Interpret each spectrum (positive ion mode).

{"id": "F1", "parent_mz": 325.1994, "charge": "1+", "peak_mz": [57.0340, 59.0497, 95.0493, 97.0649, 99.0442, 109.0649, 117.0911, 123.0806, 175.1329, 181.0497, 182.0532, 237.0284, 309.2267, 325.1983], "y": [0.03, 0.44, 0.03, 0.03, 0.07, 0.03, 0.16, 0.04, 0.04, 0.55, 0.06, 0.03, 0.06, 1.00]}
By mass alone: 97.0649 C6H9O+, 95.0493 C6H7O+, 59.0497 C3H7O+, 57.0340 C3H5O+. Tentative formulas, best first: C18H29O5+ (score 0.70, explains 77%). Observed at 144 s.

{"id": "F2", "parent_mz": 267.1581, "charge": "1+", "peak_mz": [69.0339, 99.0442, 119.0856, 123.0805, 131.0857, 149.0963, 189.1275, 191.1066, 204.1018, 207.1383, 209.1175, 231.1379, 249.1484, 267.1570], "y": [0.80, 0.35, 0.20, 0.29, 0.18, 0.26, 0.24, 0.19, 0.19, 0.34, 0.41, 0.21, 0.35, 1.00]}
Mass differences fit H2O to 249.1484, 2 H2O to 231.1379. By mass alone: 149.0963 C10H13O+, 131.0857 C10H11+, 119.0856 C9H11+, 69.0339 C4H5O+. Tentative formulas, best first: C15H23O4+ (score 0.86, explains 87%). Observed at 145 s.

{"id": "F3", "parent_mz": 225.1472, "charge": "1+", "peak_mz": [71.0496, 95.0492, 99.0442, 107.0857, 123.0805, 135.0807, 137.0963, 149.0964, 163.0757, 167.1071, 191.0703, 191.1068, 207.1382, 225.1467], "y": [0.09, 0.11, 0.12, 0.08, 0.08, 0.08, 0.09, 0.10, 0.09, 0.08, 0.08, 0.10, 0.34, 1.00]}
By mass alone: 149.0964 C10H13O+, 137.0963 C9H13O+, 135.0807 C9H11O+, 107.0857 C8H11+, 99.0442 C5H7O2+, 71.0496 C4H7O+. Observed at 145 s.

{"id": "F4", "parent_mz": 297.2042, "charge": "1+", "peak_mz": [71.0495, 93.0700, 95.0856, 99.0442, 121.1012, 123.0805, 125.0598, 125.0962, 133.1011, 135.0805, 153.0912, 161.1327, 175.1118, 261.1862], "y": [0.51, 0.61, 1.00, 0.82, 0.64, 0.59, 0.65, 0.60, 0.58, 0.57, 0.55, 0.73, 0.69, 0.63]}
Ion formula probably C17H29O4+. This scan alone may not settle the call. Observed at 145 s.
Chance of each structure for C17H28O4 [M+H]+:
  5,6-Dihydrocineromycin B, CC1=CCCC(C)C(C)OC(=O)C=CC(C)(O)CCC1O, p=13%
  Albocycline K3, CC1=CC=CC(C)(O)CCC(=O)OC(C)C(C)CCC1O, p=13%
  2,3-dihydrocineromycin B, CC1=CCCC(C)C(C)OC(=O)CCC(C)(O)C=CC1O, p=7%
  10-Deoxymethynolide, CCC1OC(=O)C(C)C(O)C(C)CC(C)C(=O)C=CC1C, p=7%
  none of these, p=60%

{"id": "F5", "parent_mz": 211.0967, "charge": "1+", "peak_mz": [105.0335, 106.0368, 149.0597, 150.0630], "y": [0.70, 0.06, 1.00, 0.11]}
Tentatively 2-(2-Hydroxyethoxy)ethyl benzoate, O=C(OCCOCCO)c1ccccc1 or a related isomer (C11H14O4, [M+H]+). Observed at 146 s.
Chance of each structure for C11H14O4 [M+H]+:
  2-(2-Hydroxyethoxy)ethyl benzoate, O=C(OCCOCCO)c1ccccc1, p=22%
  none of these, p=78%

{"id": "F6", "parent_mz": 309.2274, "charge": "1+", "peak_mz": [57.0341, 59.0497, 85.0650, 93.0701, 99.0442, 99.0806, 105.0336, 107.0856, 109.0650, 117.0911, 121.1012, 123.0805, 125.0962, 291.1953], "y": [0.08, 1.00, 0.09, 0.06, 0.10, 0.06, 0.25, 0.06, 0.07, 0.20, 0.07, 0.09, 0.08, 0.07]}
Tentatively PPG (5), CC(O)COC(C)COC(C)COC(C)COC(C)CO or a related isomer (C15H32O6, [M+H]+). Observed at 146 s.
Chance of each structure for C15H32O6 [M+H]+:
  PPG (5), CC(O)COC(C)COC(C)COC(C)COC(C)CO, p=43%
  2-[2-(2-hydroxypropoxy)propoxy]-7-methyloctane-1,5,7-triol, CC(O)COC(C)COC(CO)CCC(O)CC(C)(C)O, p=6%
  CC(O)COC(C)COCC(C)OCC(C)OCC(C)O, p=5%
  none of these, p=46%

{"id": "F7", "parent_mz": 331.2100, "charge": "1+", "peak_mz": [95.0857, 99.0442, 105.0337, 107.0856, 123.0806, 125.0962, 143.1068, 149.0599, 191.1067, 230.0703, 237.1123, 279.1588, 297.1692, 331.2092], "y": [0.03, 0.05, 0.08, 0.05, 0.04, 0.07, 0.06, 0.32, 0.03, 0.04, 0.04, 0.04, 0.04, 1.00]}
Ion formula probably C15H32NaO6+. Another ion of the same compound would help confirm this. Observed at 146 s.

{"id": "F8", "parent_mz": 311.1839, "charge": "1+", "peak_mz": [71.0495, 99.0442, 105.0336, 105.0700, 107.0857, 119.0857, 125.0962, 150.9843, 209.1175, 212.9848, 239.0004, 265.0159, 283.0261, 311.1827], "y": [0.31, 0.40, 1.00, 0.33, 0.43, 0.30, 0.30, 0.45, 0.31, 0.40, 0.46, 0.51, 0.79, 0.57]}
By mass alone: 119.0857 C9H11+, 107.0857 C8H11+, 105.0700 C8H9+, 71.0495 C4H7O+. Observed at 147 s.

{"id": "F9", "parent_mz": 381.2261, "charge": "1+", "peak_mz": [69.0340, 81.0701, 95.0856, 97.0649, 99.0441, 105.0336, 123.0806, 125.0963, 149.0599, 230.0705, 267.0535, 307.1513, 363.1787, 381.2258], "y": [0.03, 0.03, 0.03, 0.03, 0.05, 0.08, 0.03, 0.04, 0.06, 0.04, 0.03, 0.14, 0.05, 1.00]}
Ion formula probably C21H33O6+. This scan alone may not settle the call. Observed at 147 s.

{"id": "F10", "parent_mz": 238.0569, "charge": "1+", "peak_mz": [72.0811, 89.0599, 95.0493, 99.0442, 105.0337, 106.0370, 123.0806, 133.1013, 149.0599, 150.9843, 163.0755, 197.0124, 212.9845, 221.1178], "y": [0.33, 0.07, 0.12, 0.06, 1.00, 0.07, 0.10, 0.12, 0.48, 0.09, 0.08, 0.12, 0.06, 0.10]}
By mass alone: 99.0442 C5H7O2+. Observed at 149 s.

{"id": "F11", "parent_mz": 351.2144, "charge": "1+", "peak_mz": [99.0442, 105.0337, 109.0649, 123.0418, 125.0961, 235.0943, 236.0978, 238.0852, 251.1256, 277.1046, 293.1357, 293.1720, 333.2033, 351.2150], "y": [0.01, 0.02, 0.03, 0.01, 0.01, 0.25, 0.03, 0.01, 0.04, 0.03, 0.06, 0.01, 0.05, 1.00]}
Mass differences fit H2O to 333.2033. Ion formula probably C18H32NaO5+. Observed at 149 s.

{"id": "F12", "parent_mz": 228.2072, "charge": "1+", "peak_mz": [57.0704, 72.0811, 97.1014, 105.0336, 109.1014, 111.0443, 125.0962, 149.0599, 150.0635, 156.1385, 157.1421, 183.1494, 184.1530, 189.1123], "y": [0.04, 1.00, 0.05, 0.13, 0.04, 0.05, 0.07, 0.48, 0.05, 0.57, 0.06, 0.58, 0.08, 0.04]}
Mass differences fit C2H7N to 183.1494. Ion formula probably C12H26N3O+. This scan alone may not settle the call. Observed at 150 s.

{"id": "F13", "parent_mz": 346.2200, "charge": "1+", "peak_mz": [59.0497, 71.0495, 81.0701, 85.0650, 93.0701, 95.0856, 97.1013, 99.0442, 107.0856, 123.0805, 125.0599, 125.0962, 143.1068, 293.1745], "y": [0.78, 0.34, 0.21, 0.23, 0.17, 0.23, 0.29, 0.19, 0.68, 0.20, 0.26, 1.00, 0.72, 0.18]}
Ion C17H32NO6+, likely [M+NH4]+ of C17H28O6; structure open. Observed at 151 s.

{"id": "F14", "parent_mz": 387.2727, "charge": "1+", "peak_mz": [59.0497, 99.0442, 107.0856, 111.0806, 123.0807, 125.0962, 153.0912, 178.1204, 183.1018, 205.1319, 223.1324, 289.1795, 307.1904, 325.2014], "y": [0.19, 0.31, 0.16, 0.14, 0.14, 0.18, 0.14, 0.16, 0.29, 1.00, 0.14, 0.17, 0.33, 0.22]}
Ion formula C20H36N4NaO2+; adduct and structure open. This scan alone may not settle the call. Observed at 151 s.

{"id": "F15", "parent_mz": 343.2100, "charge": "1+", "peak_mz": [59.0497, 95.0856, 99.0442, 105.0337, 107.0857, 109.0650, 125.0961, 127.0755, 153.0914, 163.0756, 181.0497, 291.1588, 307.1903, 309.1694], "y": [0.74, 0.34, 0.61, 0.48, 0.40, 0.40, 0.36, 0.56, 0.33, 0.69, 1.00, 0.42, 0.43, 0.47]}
Mass differences fit 2 H2O to 307.1903. Ion formula probably C18H31O6+. Observed at 151 s.

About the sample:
Organism or sample type: Homo sapiens
Mass spectrometer: Q Exactive
Method: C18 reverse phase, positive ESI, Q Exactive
Extract: ethanol-water (9:1)
Time: day 4
Material: oral cavity swab
Keywords: SEED, untargeted metabolomics, fecal
